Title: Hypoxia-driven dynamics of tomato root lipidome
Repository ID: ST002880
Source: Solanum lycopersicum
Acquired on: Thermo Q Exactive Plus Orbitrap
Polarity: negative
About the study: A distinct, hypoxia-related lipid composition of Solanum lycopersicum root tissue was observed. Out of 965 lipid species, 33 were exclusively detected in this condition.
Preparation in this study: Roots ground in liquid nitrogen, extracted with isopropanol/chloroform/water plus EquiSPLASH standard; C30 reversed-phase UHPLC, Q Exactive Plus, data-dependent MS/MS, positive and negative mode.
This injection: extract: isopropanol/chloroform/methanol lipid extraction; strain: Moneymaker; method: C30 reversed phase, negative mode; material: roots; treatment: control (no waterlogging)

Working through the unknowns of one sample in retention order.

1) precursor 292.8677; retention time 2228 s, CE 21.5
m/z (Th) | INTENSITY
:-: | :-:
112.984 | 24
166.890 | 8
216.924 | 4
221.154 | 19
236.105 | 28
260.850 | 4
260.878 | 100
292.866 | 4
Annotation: Likely inorganic or metal-containing ion.

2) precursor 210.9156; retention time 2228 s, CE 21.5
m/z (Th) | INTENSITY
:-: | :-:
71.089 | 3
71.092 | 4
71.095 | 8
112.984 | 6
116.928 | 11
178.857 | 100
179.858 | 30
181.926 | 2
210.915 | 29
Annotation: Likely inorganic or metal-containing ion. The spectrum may be mixed.

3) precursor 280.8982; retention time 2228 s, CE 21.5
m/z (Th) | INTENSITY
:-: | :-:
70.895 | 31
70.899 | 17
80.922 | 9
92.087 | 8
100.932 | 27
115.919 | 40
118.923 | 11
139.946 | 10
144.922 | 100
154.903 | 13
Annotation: Likely inorganic or metal-containing ion.

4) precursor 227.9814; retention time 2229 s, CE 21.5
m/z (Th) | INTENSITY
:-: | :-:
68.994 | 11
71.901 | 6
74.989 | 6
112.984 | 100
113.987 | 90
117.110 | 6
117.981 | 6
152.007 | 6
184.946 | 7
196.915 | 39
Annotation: Likely inorganic or metal-containing ion.

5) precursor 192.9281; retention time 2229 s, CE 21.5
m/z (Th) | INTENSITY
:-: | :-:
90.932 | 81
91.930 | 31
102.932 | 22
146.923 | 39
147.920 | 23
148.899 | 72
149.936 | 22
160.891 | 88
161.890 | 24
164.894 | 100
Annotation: Likely inorganic or metal-containing ion.

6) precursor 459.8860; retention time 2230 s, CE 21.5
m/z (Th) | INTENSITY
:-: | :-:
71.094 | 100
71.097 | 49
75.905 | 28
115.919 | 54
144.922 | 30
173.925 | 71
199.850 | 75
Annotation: Likely inorganic or metal-containing ion.

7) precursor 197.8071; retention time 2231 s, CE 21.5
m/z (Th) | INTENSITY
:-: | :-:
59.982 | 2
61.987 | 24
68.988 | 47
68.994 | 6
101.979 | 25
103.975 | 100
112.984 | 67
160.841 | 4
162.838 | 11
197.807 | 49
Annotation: Likely inorganic or metal-containing ion. The spectrum may be mixed.

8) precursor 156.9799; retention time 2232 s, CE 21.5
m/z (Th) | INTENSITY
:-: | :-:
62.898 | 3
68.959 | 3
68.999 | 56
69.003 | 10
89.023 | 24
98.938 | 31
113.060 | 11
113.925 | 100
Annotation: Likely inorganic or metal-containing ion. This scan alone may not settle the call. The spectrum may be mixed.

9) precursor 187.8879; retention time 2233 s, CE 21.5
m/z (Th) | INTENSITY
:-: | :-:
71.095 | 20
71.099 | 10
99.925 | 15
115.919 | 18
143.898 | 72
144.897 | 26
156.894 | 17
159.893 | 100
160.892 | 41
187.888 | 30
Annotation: Likely inorganic or metal-containing ion.

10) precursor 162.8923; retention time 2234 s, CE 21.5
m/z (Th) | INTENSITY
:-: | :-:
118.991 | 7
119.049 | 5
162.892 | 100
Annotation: Likely inorganic or metal-containing ion. This scan alone may not settle the call.

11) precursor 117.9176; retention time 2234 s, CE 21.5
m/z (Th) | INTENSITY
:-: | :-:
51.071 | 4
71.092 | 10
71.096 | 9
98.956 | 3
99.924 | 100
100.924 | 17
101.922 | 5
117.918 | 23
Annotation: Likely inorganic or metal-containing ion. This scan alone may not settle the call. The spectrum may be mixed.

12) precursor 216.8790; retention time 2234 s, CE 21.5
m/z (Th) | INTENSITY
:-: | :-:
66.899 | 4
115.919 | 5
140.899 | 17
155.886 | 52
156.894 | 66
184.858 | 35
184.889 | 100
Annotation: Likely inorganic or metal-containing ion.

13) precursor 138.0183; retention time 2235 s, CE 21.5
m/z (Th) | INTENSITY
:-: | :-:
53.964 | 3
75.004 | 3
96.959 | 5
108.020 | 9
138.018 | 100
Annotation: Likely inorganic or metal-containing ion. This scan alone may not settle the call.

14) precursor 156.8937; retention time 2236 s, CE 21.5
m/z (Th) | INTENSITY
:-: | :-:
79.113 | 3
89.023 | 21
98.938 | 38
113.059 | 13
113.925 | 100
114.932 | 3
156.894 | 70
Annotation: Likely inorganic or metal-containing ion. The spectrum may be mixed.

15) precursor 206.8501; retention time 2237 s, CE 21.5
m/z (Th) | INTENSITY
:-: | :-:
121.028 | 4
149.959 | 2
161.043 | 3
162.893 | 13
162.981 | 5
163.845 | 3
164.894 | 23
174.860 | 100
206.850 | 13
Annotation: Likely inorganic or metal-containing ion.

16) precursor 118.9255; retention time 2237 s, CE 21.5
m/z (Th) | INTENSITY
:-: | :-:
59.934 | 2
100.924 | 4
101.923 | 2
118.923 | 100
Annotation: Likely inorganic or metal-containing ion. This scan alone may not settle the call.

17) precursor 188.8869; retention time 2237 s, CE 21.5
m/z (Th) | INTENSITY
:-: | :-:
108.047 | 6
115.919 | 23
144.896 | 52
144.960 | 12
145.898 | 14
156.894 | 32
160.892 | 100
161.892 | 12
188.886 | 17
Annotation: Likely inorganic or metal-containing ion.

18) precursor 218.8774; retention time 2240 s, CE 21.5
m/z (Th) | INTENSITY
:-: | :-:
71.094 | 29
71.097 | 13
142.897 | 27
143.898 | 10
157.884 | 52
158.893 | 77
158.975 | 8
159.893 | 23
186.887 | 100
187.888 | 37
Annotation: Likely inorganic or metal-containing ion.

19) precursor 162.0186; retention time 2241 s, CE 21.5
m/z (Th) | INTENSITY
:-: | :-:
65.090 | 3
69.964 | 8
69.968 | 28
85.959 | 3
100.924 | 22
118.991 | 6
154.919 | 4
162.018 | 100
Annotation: Likely inorganic or metal-containing ion.

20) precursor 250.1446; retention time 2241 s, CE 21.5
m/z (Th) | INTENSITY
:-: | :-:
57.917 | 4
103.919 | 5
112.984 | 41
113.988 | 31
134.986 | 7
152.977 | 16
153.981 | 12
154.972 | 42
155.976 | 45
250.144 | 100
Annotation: Likely inorganic or metal-containing ion. The spectrum may be mixed.

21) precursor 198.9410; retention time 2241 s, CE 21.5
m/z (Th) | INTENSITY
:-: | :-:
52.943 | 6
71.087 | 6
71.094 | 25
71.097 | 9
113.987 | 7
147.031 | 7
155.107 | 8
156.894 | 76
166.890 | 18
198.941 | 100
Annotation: Likely inorganic or metal-containing ion.

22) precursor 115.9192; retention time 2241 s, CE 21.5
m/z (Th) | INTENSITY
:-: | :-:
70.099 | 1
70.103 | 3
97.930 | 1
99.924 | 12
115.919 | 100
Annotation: Likely inorganic or metal-containing ion.

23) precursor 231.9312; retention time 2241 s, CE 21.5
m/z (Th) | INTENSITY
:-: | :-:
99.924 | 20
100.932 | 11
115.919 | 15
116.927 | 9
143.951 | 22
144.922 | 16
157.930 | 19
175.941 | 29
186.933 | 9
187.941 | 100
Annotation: Likely inorganic or metal-containing ion.

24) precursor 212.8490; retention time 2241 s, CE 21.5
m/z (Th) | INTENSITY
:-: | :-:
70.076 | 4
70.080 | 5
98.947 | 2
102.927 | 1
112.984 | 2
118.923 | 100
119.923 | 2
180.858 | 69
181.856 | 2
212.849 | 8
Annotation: Likely inorganic or metal-containing ion. The spectrum may be mixed.

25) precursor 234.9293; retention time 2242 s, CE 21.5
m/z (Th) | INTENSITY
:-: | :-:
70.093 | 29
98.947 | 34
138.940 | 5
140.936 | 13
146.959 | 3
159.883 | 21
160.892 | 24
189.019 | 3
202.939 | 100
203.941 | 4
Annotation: Likely inorganic or metal-containing ion.

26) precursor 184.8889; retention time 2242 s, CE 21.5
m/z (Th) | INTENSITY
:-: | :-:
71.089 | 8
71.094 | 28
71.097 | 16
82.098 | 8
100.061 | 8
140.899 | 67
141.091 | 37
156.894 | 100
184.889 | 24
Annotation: Neutral losses: CO to 156.894, CO2 to 140.899.

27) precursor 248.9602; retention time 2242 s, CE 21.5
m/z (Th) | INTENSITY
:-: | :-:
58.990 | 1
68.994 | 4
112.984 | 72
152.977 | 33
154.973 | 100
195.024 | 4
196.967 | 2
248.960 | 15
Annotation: Likely inorganic or metal-containing ion.

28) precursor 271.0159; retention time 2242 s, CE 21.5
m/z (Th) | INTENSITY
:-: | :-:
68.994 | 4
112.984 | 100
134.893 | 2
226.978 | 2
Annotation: Likely inorganic or metal-containing ion.

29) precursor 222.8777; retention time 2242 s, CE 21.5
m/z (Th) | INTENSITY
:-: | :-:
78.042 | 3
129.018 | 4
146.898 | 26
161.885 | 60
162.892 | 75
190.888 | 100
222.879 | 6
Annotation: Likely inorganic or metal-containing ion.

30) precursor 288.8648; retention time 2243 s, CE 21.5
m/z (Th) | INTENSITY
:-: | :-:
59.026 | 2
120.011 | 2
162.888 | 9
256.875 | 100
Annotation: Likely inorganic or metal-containing ion. This scan alone may not settle the call.

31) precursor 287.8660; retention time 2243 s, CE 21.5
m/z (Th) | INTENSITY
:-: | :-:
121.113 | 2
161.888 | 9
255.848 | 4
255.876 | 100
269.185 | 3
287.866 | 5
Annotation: Likely inorganic or metal-containing ion. This scan alone may not settle the call.

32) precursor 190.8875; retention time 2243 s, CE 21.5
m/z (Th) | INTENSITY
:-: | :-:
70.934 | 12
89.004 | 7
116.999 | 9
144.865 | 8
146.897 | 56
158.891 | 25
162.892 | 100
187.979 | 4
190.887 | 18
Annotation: Likely inorganic or metal-containing ion.

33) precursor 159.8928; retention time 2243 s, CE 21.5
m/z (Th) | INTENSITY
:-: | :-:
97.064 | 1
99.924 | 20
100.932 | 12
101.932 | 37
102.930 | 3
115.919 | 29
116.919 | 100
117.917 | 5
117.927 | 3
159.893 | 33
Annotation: Likely inorganic or metal-containing ion. The spectrum may be mixed.

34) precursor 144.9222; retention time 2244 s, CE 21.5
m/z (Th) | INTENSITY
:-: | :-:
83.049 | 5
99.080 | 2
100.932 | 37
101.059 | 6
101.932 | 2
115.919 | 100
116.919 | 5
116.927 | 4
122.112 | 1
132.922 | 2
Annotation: Likely inorganic or metal-containing ion.
